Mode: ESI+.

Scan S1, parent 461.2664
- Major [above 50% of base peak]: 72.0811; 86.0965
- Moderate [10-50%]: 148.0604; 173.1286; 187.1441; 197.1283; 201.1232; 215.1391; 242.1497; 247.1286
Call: Fragments with one fitting formula: 86.0965 C5H12N+, 72.0811 C4H10N+. RT = 95 s

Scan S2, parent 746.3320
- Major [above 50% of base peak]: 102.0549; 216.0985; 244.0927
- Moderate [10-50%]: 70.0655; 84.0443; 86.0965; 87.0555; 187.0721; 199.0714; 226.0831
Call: Fragments with one fitting formula: 102.0549 C4H8NO2+, 87.0555 C3H7N2O+, 86.0965 C5H12N+, 84.0443 C4H6NO+, 70.0655 C4H8N+. RT = 96 s

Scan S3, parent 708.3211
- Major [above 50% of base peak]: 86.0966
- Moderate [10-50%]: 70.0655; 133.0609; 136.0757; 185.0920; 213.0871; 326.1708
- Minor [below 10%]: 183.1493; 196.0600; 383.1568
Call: Fragments with one fitting formula: 86.0966 C5H12N+, 70.0655 C4H8N+. RT = 98 s

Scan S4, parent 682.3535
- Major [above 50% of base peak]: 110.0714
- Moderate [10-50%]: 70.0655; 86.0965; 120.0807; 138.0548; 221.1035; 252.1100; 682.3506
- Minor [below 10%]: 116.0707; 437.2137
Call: Likely formula C29H47N9O10 ([M+H]+, ion C29H48N9O10+). Likely class: Polypeptides. Estimated probability 0.88. RT = 98 s.
Peak formulas, by exact mass: 70.0655: C4H8N+ | 86.0965: C5H12N+ | 110.0714: C5H8N3+ | 116.0707: C5H10NO2+ | 120.0807: C8H10N+ | 138.0548: C7H8NO2+ | 221.1035: C10H13N4O2+ | 252.1100: C10H14N5O3+ | 682.3506: precursor

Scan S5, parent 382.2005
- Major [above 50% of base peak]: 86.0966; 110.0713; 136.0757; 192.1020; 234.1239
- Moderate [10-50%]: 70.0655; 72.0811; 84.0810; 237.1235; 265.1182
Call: Fragments with one fitting formula: 86.0966 C5H12N+, 84.0810 C5H10N+, 72.0811 C4H10N+, 70.0655 C4H8N+. RT = 100 s

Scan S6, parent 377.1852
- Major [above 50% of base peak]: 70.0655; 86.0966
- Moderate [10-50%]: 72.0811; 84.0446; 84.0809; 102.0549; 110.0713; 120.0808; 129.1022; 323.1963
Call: Fragments with one fitting formula: 120.0808 C8H10N+, 102.0549 C4H8NO2+, 86.0966 C5H12N+, 84.0809 C5H10N+, 84.0446 C4H6NO+, 72.0811 C4H10N+, 70.0655 C4H8N+. Candidate ion formulas, none certain: C15H29N4O5S+ (score 0.11, explains 90%). RT = 101 s

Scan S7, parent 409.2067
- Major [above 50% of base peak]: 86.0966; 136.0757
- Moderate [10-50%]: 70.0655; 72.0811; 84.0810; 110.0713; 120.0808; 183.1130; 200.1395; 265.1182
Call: [M+H]+ of C19H28N4O6; a weak lead is Asn-Ile-Tyr, CCC(C)C(NC(=O)C(N)CC(N)=O)C(=O)NC(Cc1ccc(O)cc1)C(=O)O or something close to it. Likely class: Polypeptides. Estimated probability 0.52. RT = 102 s.
Candidates for C19H28N4O6 [M+H]+, with the chance of each: 0.17 Asn-Ile-Tyr, CCC(C)C(NC(=O)C(N)CC(N)=O)C(=O)NC(Cc1ccc(O)cc1)C(=O)O | 0.04 Asn-Leu-Tyr, CC(C)CC(NC(=O)C(N)CC(N)=O)C(=O)NC(Cc1ccc(O)cc1)C(=O)O | 0.04 Ile-Asn-Tyr, CCC(C)C(N)C(=O)NC(CC(N)=O)C(=O)NC(Cc1ccc(O)cc1)C(=O)O | 0.75 other
Peak formulas, by exact mass: 70.0655: C4H8N+ | 72.0811: C4H10N+ | 84.0810: C5H10N+ | 86.0966: C5H12N+ | 110.0713: C5H8N3+ | 120.0808: C8H10N+ | 136.0757: C8H10NO+ | 183.1130: C9H15N2O2+ | 200.1395: C9H18N3O2+ | 265.1182: C13H17N2O4+ (C6H12N2O2 lost)

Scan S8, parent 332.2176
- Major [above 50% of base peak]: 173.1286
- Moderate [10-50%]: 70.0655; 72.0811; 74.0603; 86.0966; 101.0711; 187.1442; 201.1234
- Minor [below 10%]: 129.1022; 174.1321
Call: Likely formula C15H29N3O5 ([M+H]+, ion C15H30N3O5+). Estimated probability 0.97. RT = 102 s.
Candidates for C15H29N3O5 [M+H]+, with the chance of each: 0.20 Thr-Val-Leu, CC(C)CC(NC(=O)C(NC(=O)C(N)C(C)O)C(C)C)C(=O)O | 0.14 Thr-Val-Ile, CCC(C)C(NC(=O)C(NC(=O)C(N)C(C)O)C(C)C)C(=O)O | 0.66 other
Peak formulas, by exact mass: 70.0655: C4H8N+ | 72.0811: C4H10N+ | 74.0603: C3H8NO+ | 86.0966: C5H12N+ | 101.0711: C4H9N2O+ | 129.1022: C6H13N2O+ | 173.1286: C8H17N2O2+ (C7H13NO3 lost) | 187.1442: C9H19N2O2+ (C6H11NO3 lost) | 201.1234: C9H17N2O3+ (C6H13NO2 lost)

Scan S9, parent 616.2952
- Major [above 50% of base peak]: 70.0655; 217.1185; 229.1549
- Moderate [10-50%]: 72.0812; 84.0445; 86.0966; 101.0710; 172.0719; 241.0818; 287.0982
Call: Likely formula C25H41N7O11 ([M+H]+, ion C25H42N7O11+). A better scan would help confirm this. Estimated probability 0.87. RT = 103 s.
Peak formulas, by exact mass: 70.0655: C4H8N+ | 72.0812: C4H10N+ | 84.0445: C4H6NO+ | 86.0966: C5H12N+ | 101.0710: C4H9N2O+ | 172.0719: C6H10N3O3+ | 229.1549: C11H21N2O3+

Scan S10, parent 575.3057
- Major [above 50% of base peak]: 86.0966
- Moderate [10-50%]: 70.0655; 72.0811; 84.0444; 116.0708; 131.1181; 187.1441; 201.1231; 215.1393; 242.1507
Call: Likely formula C24H42N6O10 ([M+H]+, ion C24H43N6O10+). Likely class: Carboxylic acids and derivatives. Estimated probability 0.86. RT = 103 s.
Peak formulas, by exact mass: 70.0655: C4H8N+ | 72.0811: C4H10N+ | 84.0444: C4H6NO+ | 86.0966: C5H12N+ | 116.0708: C5H10NO2+ | 131.1181: C6H15N2O+ | 187.1441: C9H19N2O2+ | 201.1231: C9H17N2O3+ | 215.1393: C10H19N2O3+ | 242.1507: C11H20N3O3+

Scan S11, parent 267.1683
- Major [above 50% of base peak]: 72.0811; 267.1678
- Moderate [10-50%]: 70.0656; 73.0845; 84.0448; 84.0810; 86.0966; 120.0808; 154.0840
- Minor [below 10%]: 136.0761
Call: Likely formula C12H24N2O3 ([M+Na]+, ion C12H24N2NaO3+). Likely class: Carboxylic acids and derivatives. Estimated probability 0.76. RT = 104 s.
Peak formulas, by exact mass: 70.0656: C4H8N+ (C8H16NNaO3 lost) | 72.0811: C4H10N+ (C8H14NNaO3 lost) | 84.0448: C4H6NO+ (C8H18NNaO2 lost) | 84.0810: C5H10N+ (C7H14NNaO3 lost) | 86.0966: C5H12N+ (C7H12NNaO3 lost) | 120.0808: C8H10N+ (C4H14NNaO3 lost) | 136.0761: C8H10NO+ (C4H14NNaO2 lost) | 154.0840: C6H13NNaO2+ (C6H11NO lost) | 267.1678: precursor

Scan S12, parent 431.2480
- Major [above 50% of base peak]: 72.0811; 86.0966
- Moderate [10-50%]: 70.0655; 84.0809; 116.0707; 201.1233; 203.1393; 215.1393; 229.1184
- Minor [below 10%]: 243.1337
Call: [M+H]+ of C19H34N4O7; a weak lead is CCC(C)C(N)C(=O)NC(C)C(=O)NC(C(=O)NC(CCC(=O)O)C(=O)O)C(C)C or something close to it. Estimated probability 0.51. RT = 104 s.
Peak formulas, by exact mass: 70.0655: C4H8N+ | 72.0811: C4H10N+ | 84.0809: C5H10N+ | 86.0966: C5H12N+ | 116.0707: C5H10NO2+ | 201.1233: C9H17N2O3+ | 203.1393: C9H19N2O3+ | 215.1393: C10H19N2O3+ | 229.1184: C10H17N2O4+ | 243.1337: C11H19N2O4+ (C8H16N2O3 lost)

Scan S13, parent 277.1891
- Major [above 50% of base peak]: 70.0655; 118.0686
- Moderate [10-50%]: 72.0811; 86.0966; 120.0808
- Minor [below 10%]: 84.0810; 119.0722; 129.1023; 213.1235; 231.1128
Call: Fragments with one fitting formula: 120.0808 C8H10N+, 86.0966 C5H12N+, 84.0810 C5H10N+, 72.0811 C4H10N+, 70.0655 C4H8N+. RT = 105 s

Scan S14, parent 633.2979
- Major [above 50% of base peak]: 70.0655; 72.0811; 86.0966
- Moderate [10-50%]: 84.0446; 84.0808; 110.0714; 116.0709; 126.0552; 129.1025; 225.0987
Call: Fragments with one fitting formula: 129.1025 C6H13N2O+, 126.0552 C6H8NO2+, 116.0709 C5H10NO2+, 86.0966 C5H12N+, 84.0808 C5H10N+, 84.0446 C4H6NO+, 72.0811 C4H10N+, 70.0655 C4H8N+. RT = 105 s

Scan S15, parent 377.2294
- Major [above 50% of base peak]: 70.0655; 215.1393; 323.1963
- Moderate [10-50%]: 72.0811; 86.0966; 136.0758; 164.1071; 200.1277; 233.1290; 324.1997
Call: Likely formula C17H32N2O7 ([M+H]+, ion C17H33N2O7+). Estimated probability 0.86. RT = 106 s.
Peak formulas, by exact mass: 70.0655: C4H8N+ | 72.0811: C4H10N+ | 86.0966: C5H12N+ | 136.0758: C8H10NO+ | 164.1071: C10H14NO+ | 200.1277: C10H18NO3+ (C7H15NO4 lost) | 215.1393: C10H19N2O3+ (C7H14O4 lost) | 323.1963: C17H27N2O4+ (3 H2O lost)

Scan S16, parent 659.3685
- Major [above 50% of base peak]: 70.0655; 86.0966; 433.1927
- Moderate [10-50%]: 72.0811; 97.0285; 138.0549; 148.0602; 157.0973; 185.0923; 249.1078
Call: Fragments with one fitting formula: 157.0973 C7H13N2O2+, 86.0966 C5H12N+, 72.0811 C4H10N+, 70.0655 C4H8N+. RT = 107 s

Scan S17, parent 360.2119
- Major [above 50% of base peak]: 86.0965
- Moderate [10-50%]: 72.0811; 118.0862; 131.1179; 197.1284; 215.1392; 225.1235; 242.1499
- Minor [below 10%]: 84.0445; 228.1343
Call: [M+H]+ of C16H29N3O6; a weak lead is Glu-Ile-Val, CCC(C)C(NC(=O)C(N)CCC(=O)O)C(=O)NC(C(=O)O)C(C)C or something close to it. Likely class: Polypeptides. Estimated probability 0.51. RT = 108 s.
Candidates for C16H29N3O6 [M+H]+, with the chance of each: 0.34 Glu-Ile-Val, CCC(C)C(NC(=O)C(N)CCC(=O)O)C(=O)NC(C(=O)O)C(C)C | 0.09 Glu-Leu-Val, CC(C)CC(NC(=O)C(N)CCC(=O)O)C(=O)NC(C(=O)O)C(C)C | 0.57 other
Peak formulas, by exact mass: 72.0811: C4H10N+ | 84.0445: C4H6NO+ | 86.0965: C5H12N+ | 118.0862: C5H12NO2+ | 131.1179: C6H15N2O+ | 197.1284: C10H17N2O2+ (C6H13NO4 lost) | 215.1392: C10H19N2O3+ (C6H11NO3 lost) | 225.1235: C11H17N2O3+ (C5H13NO3 lost) | 228.1343: C10H18N3O3+ (C6H12O3 lost) | 242.1499: C11H20N3O3+ (C5H10O3 lost)

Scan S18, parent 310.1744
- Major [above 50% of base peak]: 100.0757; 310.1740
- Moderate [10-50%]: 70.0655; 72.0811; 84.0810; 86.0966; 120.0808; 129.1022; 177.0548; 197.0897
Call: Best ion formula, uncertain: C13H25N3NaO4+. Estimated probability 0.59. RT = 108 s.
Peak formulas, by exact mass: 70.0655: C4H8N+ | 72.0811: C4H10N+ | 84.0810: C5H10N+ | 86.0966: C5H12N+ | 100.0757: C5H10NO+ | 120.0808: C8H10N+ (C5H15N2NaO4 lost) | 129.1022: C6H13N2O+ (C7H12NNaO3 lost) | 197.0897: C7H14N2NaO3+ (C6H11NO lost) | 310.1740: precursor

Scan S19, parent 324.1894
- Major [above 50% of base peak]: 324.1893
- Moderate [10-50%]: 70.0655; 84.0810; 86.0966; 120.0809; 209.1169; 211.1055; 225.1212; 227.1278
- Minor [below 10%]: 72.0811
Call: Likely formula C14H27N3O4 ([M+Na]+, ion C14H27N3NaO4+). Estimated probability 0.77. RT = 109 s.
Peak formulas, by exact mass: 70.0655: C4H8N+ | 72.0811: C4H10N+ | 84.0810: C5H10N+ | 86.0966: C5H12N+ | 120.0809: C8H10N+ | 209.1169: C12H17O3+ (C2H10N3NaO lost) | 211.1055: C8H16N2NaO3+ (C6H11NO lost) | 225.1212: C9H18N2NaO3+ (C5H9NO lost) | 227.1278: C12H19O4+ (C2H8N3Na lost) | 324.1893: precursor

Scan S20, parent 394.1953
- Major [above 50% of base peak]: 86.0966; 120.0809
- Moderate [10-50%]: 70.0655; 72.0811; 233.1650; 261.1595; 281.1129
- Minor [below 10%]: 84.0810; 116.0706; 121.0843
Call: [M+H]+ of C19H27N3O6; a weak lead is Ile-Phe-Asp, CCC(C)C(N)C(=O)NC(Cc1ccccc1)C(=O)NC(CC(=O)O)C(=O)O or something close to it. Likely class: Carboxylic acids and derivatives. Estimated probability 0.50. RT = 109 s.
Candidates for C19H27N3O6 [M+H]+, with the chance of each: 0.50 Ile-Phe-Asp, CCC(C)C(N)C(=O)NC(Cc1ccccc1)C(=O)NC(CC(=O)O)C(=O)O | 0.09 Leu-Phe-Asp, CC(C)CC(N)C(=O)NC(Cc1ccccc1)C(=O)NC(CC(=O)O)C(=O)O | 0.41 other
Peak formulas, by exact mass: 70.0655: C4H8N+ | 72.0811: C4H10N+ | 84.0810: C5H10N+ | 86.0966: C5H12N+ | 116.0706: C5H10NO2+ | 120.0809: C8H10N+ | 233.1650: C14H21N2O+ (C5H7NO5 lost) | 261.1595: C15H21N2O2+ (C4H7NO4 lost) | 281.1129: C13H17N2O5+ (C6H11NO lost)

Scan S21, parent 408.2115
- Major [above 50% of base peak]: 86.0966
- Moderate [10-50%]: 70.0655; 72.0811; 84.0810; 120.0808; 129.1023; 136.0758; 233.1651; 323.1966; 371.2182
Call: [M+H]+ of C20H29N3O6; a weak lead is Leu-Phe-Glu, CC(C)CC(N)C(=O)NC(Cc1ccccc1)C(=O)NC(CCC(=O)O)C(=O)O or something close to it. Estimated probability 0.52. RT = 111 s.
Candidates for C20H29N3O6 [M+H]+, with the chance of each: 0.17 Ile-Phe-Glu, CCC(C)C(N)C(=O)NC(Cc1ccccc1)C(=O)NC(CCC(=O)O)C(=O)O | 0.12 Leu-Phe-Glu, CC(C)CC(N)C(=O)NC(Cc1ccccc1)C(=O)NC(CCC(=O)O)C(=O)O | 0.71 other
Peak formulas, by exact mass: 70.0655: C4H8N+ | 72.0811: C4H10N+ | 84.0810: C5H10N+ | 86.0966: C5H12N+ | 120.0808: C8H10N+ | 129.1023: C6H13N2O+ | 136.0758: C8H10NO+ | 233.1651: C14H21N2O+ (C6H9NO5 lost) | 323.1966: C17H27N2O4+ (C3H3NO2 lost)

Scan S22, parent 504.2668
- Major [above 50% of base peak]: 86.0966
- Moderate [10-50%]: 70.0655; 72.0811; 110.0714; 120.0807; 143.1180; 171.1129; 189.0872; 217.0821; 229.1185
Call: Best ion formula, uncertain: C21H38N5O9+. Estimated probability 0.59. RT = 112 s.
Peak formulas, by exact mass: 70.0655: C4H8N+ | 72.0811: C4H10N+ | 86.0966: C5H12N+ | 110.0714: C5H8N3+ | 120.0807: C8H10N+ | 143.1180: C7H15N2O+ | 171.1129: C8H15N2O2+ | 189.0872: C7H13N2O4+ | 217.0821: C8H13N2O5+ | 229.1185: C10H17N2O4+

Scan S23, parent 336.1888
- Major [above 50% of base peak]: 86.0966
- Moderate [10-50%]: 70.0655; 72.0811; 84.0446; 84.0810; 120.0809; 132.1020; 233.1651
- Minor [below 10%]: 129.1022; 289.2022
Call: [M+H]+ of C17H25N3O4; a weak lead is Gly-Leu-Phe, CC(C)CC(NC(=O)CN)C(=O)NC(Cc1ccccc1)C(=O)O or something close to it. Estimated probability 0.51. RT = 114 s.
Candidates for C17H25N3O4 [M+H]+, with the chance of each: 0.11 Gly-Leu-Phe, CC(C)CC(NC(=O)CN)C(=O)NC(Cc1ccccc1)C(=O)O | 0.05 Leu-Gly-Phe, CC(C)CC(N)C(=O)NCC(=O)NC(Cc1ccccc1)C(=O)O | 0.84 other
Peak formulas, by exact mass: 70.0655: C4H8N+ | 72.0811: C4H10N+ | 84.0446: C4H6NO+ | 84.0810: C5H10N+ | 86.0966: C5H12N+ | 120.0809: C8H10N+ | 129.1022: C6H13N2O+ | 132.1020: C6H14NO2+ | 233.1651: C14H21N2O+ (C3H5NO3 lost)

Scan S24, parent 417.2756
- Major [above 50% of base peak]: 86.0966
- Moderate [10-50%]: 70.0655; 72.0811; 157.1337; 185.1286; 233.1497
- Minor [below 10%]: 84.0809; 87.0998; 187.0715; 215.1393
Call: Candidate ion formulas, none certain: C24H37N2O4+ (score 0.58, explains 90%). If right, neutral C24H36N2O4, [M+H]+. Assuming C24H37N2O4+: main product ions: 233.1497 C10H21N2O4+, 215.1393 C10H19N2O3+, 185.1286 C9H17N2O2+, 157.1337 C8H17N2O+, 86.0966 C5H12N+, 84.0809 C5H10N+, 72.0811 C4H10N+, 70.0655 C4H8N+. RT = 114 s

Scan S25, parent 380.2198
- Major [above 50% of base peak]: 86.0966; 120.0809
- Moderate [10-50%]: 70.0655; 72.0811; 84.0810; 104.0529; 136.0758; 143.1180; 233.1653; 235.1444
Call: [M+H]+ of C19H29N3O5; a weak lead is Leu-Phe-Thr, CC(C)CC(N)C(=O)NC(Cc1ccccc1)C(=O)NC(C(=O)O)C(C)O or something close to it. Estimated probability 0.52. RT = 114 s.
Candidates for C19H29N3O5 [M+H]+, with the chance of each: 0.11 Ile-Phe-Thr, CCC(C)C(N)C(=O)NC(Cc1ccccc1)C(=O)NC(C(=O)O)C(C)O | 0.10 Leu-Phe-Thr, CC(C)CC(N)C(=O)NC(Cc1ccccc1)C(=O)NC(C(=O)O)C(C)O | 0.79 other
Peak formulas, by exact mass: 70.0655: C4H8N+ | 72.0811: C4H10N+ | 84.0810: C5H10N+ | 86.0966: C5H12N+ | 120.0809: C8H10N+ | 136.0758: C8H10NO+ | 143.1180: C7H15N2O+ | 233.1653: C14H21N2O+ (C5H9NO4 lost) | 235.1444: C13H19N2O2+ (C6H11NO3 lost)

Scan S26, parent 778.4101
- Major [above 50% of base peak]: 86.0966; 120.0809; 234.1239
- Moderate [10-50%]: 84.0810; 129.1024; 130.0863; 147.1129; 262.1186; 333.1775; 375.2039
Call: Likely formula C35H55N9O11 ([M+H]+, ion C35H56N9O11+). Estimated probability 0.76. RT = 116 s.
Peak formulas, by exact mass: 84.0810: C5H10N+ | 86.0966: C5H12N+ | 120.0809: C8H10N+ | 129.1024: C6H13N2O+ | 130.0863: C6H12NO2+ | 147.1129: C6H15N2O2+ | 234.1239: C12H16N3O2+ | 262.1186: C13H16N3O3+

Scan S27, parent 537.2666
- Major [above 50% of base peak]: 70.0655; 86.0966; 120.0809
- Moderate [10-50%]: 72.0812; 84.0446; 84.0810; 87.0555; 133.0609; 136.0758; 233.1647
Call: Fragments with one fitting formula: 136.0758 C8H10NO+, 120.0809 C8H10N+, 87.0555 C3H7N2O+, 86.0966 C5H12N+, 84.0810 C5H10N+, 84.0446 C4H6NO+, 72.0812 C4H10N+, 70.0655 C4H8N+. Candidate ion formulas, none certain: C23H41N2O12+ (score 0.11, explains 96%). RT = 118 s

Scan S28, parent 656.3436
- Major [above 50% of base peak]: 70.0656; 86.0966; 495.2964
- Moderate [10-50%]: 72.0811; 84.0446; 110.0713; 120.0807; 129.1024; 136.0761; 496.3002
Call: Fragments with one fitting formula: 136.0761 C8H10NO+, 129.1024 C6H13N2O+, 120.0807 C8H10N+, 86.0966 C5H12N+, 84.0446 C4H6NO+, 72.0811 C4H10N+, 70.0656 C4H8N+. RT = 120 s

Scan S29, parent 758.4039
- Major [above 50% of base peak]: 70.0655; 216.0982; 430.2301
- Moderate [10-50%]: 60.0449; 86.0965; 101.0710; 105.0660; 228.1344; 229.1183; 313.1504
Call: Fragments with one fitting formula: 105.0660 C3H9N2O2+, 101.0710 C4H9N2O+, 86.0965 C5H12N+, 70.0655 C4H8N+, 60.0449 C2H6NO+. RT = 120 s

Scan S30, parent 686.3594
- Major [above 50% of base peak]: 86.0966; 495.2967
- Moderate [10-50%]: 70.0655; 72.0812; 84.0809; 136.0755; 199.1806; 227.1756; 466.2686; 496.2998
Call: Fragments with one fitting formula: 86.0966 C5H12N+, 84.0809 C5H10N+, 72.0812 C4H10N+, 70.0655 C4H8N+. RT = 120 s

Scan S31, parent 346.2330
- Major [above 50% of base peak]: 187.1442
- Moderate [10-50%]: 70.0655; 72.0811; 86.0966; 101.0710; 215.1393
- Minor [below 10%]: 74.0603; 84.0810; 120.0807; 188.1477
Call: [M+H]+ of C16H31N3O5; a weak lead is Thr-Leu-Ile, CCC(C)C(NC(=O)C(CC(C)C)NC(=O)C(N)C(C)O)C(=O)O or something close to it. Likely class: Polypeptides. Estimated probability 0.52. RT = 124 s.
Candidates for C16H31N3O5 [M+H]+, with the chance of each: 0.13 Thr-Ile-Ile, CCC(C)C(NC(=O)C(NC(=O)C(N)C(C)O)C(C)CC)C(=O)O | 0.07 Thr-Ile-Leu, CCC(C)C(NC(=O)C(N)C(C)O)C(=O)NC(CC(C)C)C(=O)O | 0.05 Thr-Leu-Ile, CCC(C)C(NC(=O)C(CC(C)C)NC(=O)C(N)C(C)O)C(=O)O | 0.75 other
Peak formulas, by exact mass: 70.0655: C4H8N+ | 72.0811: C4H10N+ | 74.0603: C3H8NO+ | 84.0810: C5H10N+ | 86.0966: C5H12N+ | 101.0710: C4H9N2O+ | 120.0807: C8H10N+ | 187.1442: C9H19N2O2+ (C7H13NO3 lost) | 215.1393: C10H19N2O3+ (C6H13NO2 lost)

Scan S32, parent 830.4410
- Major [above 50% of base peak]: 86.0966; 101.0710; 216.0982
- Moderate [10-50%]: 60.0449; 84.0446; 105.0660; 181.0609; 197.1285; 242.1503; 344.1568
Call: Likely formula C34H59N11O13 ([M+H]+, ion C34H60N11O13+). Estimated probability 0.73. RT = 125 s.
Peak formulas, by exact mass: 60.0449: C2H6NO+ | 84.0446: C4H6NO+ | 86.0966: C5H12N+ | 101.0710: C4H9N2O+ | 105.0660: C3H9N2O2+ | 181.0609: C8H9N2O3+ | 197.1285: C10H17N2O2+ | 242.1503: C11H20N3O3+

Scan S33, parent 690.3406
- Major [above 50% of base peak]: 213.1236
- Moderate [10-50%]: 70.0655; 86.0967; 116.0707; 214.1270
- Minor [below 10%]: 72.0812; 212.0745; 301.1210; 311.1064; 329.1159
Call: Likely formula C30H51N5O11S ([M+H]+, ion C30H52N5O11S+). Estimated probability 0.89. RT = 125 s.
Candidates for C30H51N5O11S [M+H]+, with the chance of each: 0.20 CSCCC(NCC(=O)C(O)C(O)C(O)CO)C(=O)NC(C)C(=O)NC(CC(C)C)C(=O)N1CCCC1C(=O)N1CCCC1C(=O)O (in silico) | 0.80 other
Peak formulas, by exact mass: 70.0655: C4H8N+ | 72.0812: C4H10N+ | 86.0967: C5H12N+ | 116.0707: C5H10NO2+ | 212.0745: C10H14NO2S+ | 213.1236: C10H17N2O3+

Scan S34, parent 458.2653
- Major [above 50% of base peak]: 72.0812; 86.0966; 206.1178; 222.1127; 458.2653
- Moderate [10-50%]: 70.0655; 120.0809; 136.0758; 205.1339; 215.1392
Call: Likely formula C25H35N3O5 ([M+H]+, ion C25H36N3O5+). Likely class: Phenols. A better scan would help confirm this. Estimated probability 0.88. RT = 126 s.
Peak formulas, by exact mass: 70.0655: C4H8N+ | 72.0812: C4H10N+ | 86.0966: C5H12N+ | 120.0809: C8H10N+ | 136.0758: C8H10NO+ | 205.1339: C12H17N2O+ | 206.1178: C12H16NO2+ | 215.1392: C10H19N2O3+ | 222.1127: C12H16NO3+ | 458.2653: precursor

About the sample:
Sample origin: Mus musculus
Mass spectrometer: Q Exactive
Preparation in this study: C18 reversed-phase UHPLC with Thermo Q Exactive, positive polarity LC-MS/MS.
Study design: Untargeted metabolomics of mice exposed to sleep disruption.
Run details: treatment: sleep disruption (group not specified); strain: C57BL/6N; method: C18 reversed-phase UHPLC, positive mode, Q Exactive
Title: ONR MouseStudy
